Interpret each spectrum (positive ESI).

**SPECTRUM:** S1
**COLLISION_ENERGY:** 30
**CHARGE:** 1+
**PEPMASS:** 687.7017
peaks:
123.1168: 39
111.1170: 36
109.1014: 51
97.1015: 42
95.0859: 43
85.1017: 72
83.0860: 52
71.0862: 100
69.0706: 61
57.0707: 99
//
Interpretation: Small ions: 111.1170 C8H15+, 109.1014 C8H13+, 97.1015 C7H13+, 95.0859 C7H11+, 85.1017 C6H13+, 83.0860 C6H11+, 71.0862 C5H11+, 69.0706 C5H9+. RT = 1241 s

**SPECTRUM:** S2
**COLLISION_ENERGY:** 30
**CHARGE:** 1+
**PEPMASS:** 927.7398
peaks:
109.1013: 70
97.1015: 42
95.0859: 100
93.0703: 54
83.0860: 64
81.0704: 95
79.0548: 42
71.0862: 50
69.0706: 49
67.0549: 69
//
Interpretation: Tentative composition C59H100NaO6+. RT = 1242 s.
Annotated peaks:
  67.0549 = C5H7+
  69.0706 = C5H9+
  71.0862 = C5H11+
  79.0548 = C6H7+
  81.0704 = C6H9+
  83.0860 = C6H11+
  93.0703 = C7H9+
  95.0859 = C7H11+
  97.1015 = C7H13+
  109.1013 = C8H13+

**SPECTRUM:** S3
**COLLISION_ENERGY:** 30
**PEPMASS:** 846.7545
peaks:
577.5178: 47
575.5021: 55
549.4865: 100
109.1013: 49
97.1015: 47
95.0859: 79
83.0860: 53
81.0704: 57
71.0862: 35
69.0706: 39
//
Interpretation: Ion formula C53H100NO6+; adduct and structure open. Likely class: Glycerolipids. Confidence 1.00. RT = 1243 s.
Annotated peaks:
  69.0706 = C5H9+
  71.0862 = C5H11+
  81.0704 = C6H9+
  83.0860 = C6H11+
  95.0859 = C7H11+
  97.1015 = C7H13+
  109.1013 = C8H13+

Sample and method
Organism: Cricetulus griseus
Mass spectrometer: Thermo Q Exactive Orbitrap
Extract: acidified chloroform/methanol (1:2)
Material: Golgi membrane from CHO cells
Run details: Golgi membrane sample; chromatography: Reversed phase; ACQUITY BEH C8 column (2.1 × 100 mm, 1.7 µm)
Project: Analysis of short chain phosphatidylcholine (PC) on the Golgi membrane
